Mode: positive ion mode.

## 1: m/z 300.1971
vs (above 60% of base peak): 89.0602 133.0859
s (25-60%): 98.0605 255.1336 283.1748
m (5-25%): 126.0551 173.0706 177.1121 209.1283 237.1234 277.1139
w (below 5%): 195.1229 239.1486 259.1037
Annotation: Small ions: 98.0605 C5H8NO+, 89.0602 C4H9O2+. Elutes at 2.7 min.

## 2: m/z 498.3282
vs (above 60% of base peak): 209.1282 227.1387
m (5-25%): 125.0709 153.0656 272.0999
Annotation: No annotation. Elutes at 2.5 min.

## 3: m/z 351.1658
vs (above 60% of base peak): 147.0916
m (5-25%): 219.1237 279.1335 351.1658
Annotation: Neutral losses: C5H8O4 to 219.1237. Small ions: 147.0916 C9H11N2+. Ranked ion formulas (unconfirmed): C16H23N4O5+ (score 0.32, explains 73%). Elutes at 1.8 min.

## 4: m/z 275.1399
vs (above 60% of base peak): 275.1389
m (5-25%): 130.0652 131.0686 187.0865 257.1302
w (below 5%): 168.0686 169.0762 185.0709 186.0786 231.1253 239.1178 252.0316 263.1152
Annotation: Tentative composition C15H19N2O3+. Another ion of the same compound would help confirm this. Estimated probability 0.62. Elutes at 2.9 min.
Assigned peaks: 130.0652 C9H8N+ | 169.0762 C11H9N2+ | 185.0709 C11H9N2O+ loss of C4H10O2 | 186.0786 C11H10N2O+• | 187.0865 C11H11N2O+ loss of C4H8O2 | 231.1253 C14H17NO2+• | 239.1178 C15H15N2O+ loss of 2 H2O | 257.1302 C15H17N2O2+ loss of H2O | 275.1389 precursor

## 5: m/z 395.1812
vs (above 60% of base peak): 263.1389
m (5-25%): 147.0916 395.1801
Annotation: Tentative composition C19H27N2O7+. Estimated probability 0.58. Elutes at 1.8 min.
Assigned peaks: 147.0916 C9H11N2+ | 263.1389 C14H19N2O3+ | 395.1801 precursor

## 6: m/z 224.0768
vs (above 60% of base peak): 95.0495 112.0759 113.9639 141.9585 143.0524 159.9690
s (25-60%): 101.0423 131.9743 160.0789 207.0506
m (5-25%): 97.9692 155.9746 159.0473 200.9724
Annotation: Neutral losses: NH3 to 207.0506. Elutes at 2.0 min.

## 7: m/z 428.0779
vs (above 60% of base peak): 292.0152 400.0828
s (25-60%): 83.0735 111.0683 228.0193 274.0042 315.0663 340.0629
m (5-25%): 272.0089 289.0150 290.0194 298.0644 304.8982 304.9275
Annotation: Neutral losses: CO to 400.0828. Elutes at 1.1 min.

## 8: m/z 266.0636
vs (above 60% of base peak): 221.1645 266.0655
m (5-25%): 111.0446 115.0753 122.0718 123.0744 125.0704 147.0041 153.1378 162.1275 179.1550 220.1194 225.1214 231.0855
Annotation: Small ions: 111.0446 C6H7O2+. Elutes at 2.6 min.

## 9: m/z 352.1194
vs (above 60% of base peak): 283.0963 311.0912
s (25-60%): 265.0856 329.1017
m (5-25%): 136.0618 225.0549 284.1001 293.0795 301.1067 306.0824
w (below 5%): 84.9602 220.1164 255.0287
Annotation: Ranked ion formulas (unconfirmed): C20H18NO5+ (score 0.22, explains 52%). Elutes at 2.5 min.

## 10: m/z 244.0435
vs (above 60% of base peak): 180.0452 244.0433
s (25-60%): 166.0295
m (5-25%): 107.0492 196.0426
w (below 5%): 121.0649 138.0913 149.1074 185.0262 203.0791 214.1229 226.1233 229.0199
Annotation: Ranked ion formulas (unconfirmed): C10H11FNO3S+ (score 0.24, explains 73%); C13H10NO2S+ (score 0.15, explains 65%). Elutes at 2.7 min.

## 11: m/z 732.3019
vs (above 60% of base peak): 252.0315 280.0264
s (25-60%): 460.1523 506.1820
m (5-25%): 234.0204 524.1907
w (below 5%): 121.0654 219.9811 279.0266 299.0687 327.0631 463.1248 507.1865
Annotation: Ranked ion formulas (unconfirmed): C35H51NNaO12S+ (score 0.15, explains 100%). Elutes at 2.9 min.

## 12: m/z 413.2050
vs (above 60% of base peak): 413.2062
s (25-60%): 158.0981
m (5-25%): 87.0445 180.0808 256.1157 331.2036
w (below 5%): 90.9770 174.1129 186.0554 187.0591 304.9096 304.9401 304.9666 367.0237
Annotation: Small ions: 174.1129 C8H16NO3+, 87.0445 C4H7O2+. Elutes at 0.8 min.

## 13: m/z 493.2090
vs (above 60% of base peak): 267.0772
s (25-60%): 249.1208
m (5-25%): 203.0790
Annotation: Ranked ion formulas (unconfirmed): C26H29N4O6+ (score 0.17, explains 95%). Elutes at 1.1 min.

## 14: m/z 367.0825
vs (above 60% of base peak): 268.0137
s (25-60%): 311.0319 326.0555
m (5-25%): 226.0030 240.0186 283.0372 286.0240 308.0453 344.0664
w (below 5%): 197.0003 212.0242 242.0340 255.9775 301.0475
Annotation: Probably not a sample metabolite as such: iron adduct ion, FeC16H23O6+. Estimated probability 0.82. Elutes at 2.5 min.

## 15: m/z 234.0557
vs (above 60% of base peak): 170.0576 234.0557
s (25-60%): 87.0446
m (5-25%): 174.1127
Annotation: Tentatively N-(2-methylsulfinylethyl)benzamide, CS(=O)CCNC(=O)c1ccccc1 (C10H13NO2S, [M+Na]+). Likely class: Benzene and substituted derivatives. Another ion of the same compound would help confirm this. Estimated probability 0.64. Elutes at 3.0 min.
Assigned peaks: 87.0446 C4H7O2+ | 170.0576 C9H9NNaO+ loss of CH4OS | 234.0557 precursor

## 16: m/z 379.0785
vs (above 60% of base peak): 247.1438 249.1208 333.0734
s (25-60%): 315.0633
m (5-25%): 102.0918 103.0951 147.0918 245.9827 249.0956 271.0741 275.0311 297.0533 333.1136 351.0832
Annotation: Neutral losses: CO to 351.0832, CH2O2 to 333.0734, CH2O2 + H2O to 315.0633. Small ions: 147.0918 C9H11N2+, 102.0918 C5H12NO+. Elutes at 2.5 min.

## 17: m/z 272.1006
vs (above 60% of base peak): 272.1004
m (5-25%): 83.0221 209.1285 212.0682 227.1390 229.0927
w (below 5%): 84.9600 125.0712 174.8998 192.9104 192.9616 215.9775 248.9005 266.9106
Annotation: Tentative composition C12H15N3NaO3+. Elutes at 2.2 min.

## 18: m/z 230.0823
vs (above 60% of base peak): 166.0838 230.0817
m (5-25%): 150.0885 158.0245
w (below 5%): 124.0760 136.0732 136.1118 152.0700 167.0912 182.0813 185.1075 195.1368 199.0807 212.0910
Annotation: Tentative composition C8H17NNaO3S+. Estimated probability 0.64. Elutes at 1.1 min.
Assigned peaks: 124.0760 C7H10NO+ | 136.0732 C6H11NNaO+ loss of C2H6O2S | 150.0885 C7H13NNaO+ loss of CH4O2S | 158.0245 C4H9NNaO2S+ loss of C4H8O | 166.0838 C7H13NNaO2+ loss of CH4OS | 230.0817 precursor

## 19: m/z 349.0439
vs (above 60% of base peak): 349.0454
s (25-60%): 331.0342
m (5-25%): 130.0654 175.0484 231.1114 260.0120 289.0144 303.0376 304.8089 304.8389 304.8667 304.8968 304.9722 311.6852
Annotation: Neutral losses: H2O to 331.0342, CH2O2 to 303.0376. Small ions: 130.0654 C9H8N+. Elutes at 2.5 min.

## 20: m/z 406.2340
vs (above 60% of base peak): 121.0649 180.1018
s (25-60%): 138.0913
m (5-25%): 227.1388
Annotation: Ranked ion formulas (unconfirmed): C21H32N3O5+ (score 0.62, explains 97%). If right, neutral C21H31N3O5, [M+H]+. Assuming C21H32N3O5+: peaks explained: 227.1388 C11H19N2O3+, 180.1018 C10H14NO2+, 138.0913 C8H12NO+, 121.0649 C8H9O+. Elutes at 3.0 min.

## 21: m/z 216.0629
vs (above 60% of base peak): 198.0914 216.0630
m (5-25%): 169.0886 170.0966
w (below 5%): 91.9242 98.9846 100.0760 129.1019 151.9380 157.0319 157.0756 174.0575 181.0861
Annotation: Ion formula C10H11NNaO3+; adduct and structure open. Another ion of the same compound would help confirm this. Elutes at 2.8 min.

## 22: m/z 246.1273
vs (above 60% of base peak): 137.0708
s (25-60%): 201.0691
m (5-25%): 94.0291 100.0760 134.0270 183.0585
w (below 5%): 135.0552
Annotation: Neutral losses: C2H7N to 201.0691. Ranked ion formulas (unconfirmed): C10H20N3O2S+ (score 0.83, explains 97%). If right, neutral C10H19N3O2S, [M+H]+. Assuming C10H20N3O2S+: main product ions: 201.0691 C8H13N2O2S+, 183.0585 C8H11N2OS+, 137.0708 C7H9N2O+, 134.0270 C4H8NO2S+, 100.0760 C5H10NO+, 94.0291 C5H4NO+. Elutes at 1.8 min.

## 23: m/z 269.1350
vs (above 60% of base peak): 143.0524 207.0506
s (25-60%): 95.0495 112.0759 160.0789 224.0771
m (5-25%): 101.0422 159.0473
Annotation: Neutral losses: C2H7N to 224.0771. Elutes at 1.8 min.

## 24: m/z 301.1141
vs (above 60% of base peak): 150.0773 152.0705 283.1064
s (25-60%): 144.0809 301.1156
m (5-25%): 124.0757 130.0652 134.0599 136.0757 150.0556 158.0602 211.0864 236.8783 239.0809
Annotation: Small ions: 144.0809 C10H10N+, 130.0652 C9H8N+. Elutes at 2.5 min.

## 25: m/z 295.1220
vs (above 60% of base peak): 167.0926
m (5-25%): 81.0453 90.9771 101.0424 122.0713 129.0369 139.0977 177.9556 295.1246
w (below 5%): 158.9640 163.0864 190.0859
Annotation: Small ions: 139.0977 C6H11N4+, 122.0713 C6H8N3+, 81.0453 C4H5N2+. Ranked ion formulas (unconfirmed): C13H19N4O2S+ (score 0.36, explains 66%). Elutes at 2.4 min.

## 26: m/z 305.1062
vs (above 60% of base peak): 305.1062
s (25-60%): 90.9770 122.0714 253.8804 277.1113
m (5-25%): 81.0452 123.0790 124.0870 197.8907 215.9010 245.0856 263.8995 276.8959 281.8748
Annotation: Neutral losses: CO to 277.1113, C2H4O2 to 245.0856. Small ions: 124.0870 C6H10N3+, 122.0714 C6H8N3+, 81.0452 C4H5N2+. Elutes at 1.9 min.

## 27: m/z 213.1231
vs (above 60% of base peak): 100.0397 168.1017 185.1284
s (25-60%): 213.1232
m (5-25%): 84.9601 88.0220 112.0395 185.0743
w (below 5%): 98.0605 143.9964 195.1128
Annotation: Ion C10H17N2O3+, likely [M+H]+ of C10H16N2O3; structure open. Estimated probability 0.75. Elutes at 2.5 min.
Assigned peaks: 98.0605 C5H8NO+ | 100.0397 C4H6NO2+ | 112.0395 C5H6NO2+ | 168.1017 C9H14NO2+ loss of CH3NO | 185.1284 C9H17N2O2+ loss of CO | 213.1232 precursor

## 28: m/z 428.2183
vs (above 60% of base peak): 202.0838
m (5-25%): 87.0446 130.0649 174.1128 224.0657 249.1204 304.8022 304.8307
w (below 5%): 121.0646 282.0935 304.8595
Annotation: Tentative composition C23H30N3O5+. Estimated probability 0.85. Elutes at 3.0 min.
Assigned peaks: 87.0446 C4H7O2+ | 130.0649 C9H8N+ | 174.1128 C8H16NO3+ | 224.0657 C9H10N3O4+

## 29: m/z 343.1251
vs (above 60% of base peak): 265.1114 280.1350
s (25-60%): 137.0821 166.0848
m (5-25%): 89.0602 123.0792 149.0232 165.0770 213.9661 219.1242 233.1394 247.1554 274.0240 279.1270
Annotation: Small ions: 89.0602 C4H9O2+. Elutes at 1.2 min.

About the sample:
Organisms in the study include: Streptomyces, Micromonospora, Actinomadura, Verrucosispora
Instrument: Q Exactive
Preparation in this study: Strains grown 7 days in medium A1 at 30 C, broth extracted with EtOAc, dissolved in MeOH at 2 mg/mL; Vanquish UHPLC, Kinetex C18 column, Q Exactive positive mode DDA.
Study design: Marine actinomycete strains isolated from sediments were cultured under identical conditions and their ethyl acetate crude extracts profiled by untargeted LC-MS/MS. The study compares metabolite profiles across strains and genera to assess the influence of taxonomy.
Material: bacterial culture crude extract
Medium: medium A1
Strain: PTE-023
Method: Q Exactive, C18, positive mode
Extract: ethyl acetate
Time: 7 days
Dataset: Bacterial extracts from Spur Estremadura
